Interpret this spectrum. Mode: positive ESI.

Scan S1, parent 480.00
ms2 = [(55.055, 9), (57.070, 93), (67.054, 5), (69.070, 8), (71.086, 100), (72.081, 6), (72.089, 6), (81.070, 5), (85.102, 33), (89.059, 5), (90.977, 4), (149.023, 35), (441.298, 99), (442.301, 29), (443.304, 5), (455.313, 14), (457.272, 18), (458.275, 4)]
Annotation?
By mass alone: 72.081 C4H10N+, 71.086 C5H11+, 69.070 C5H9+, 57.070 C4H9+, 55.055 C4H7+. Formula: undetermined. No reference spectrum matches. Retention 13.6 min.

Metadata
Source given for the study: Water
Method: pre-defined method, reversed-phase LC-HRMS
Material: drinking water passive sampler extract
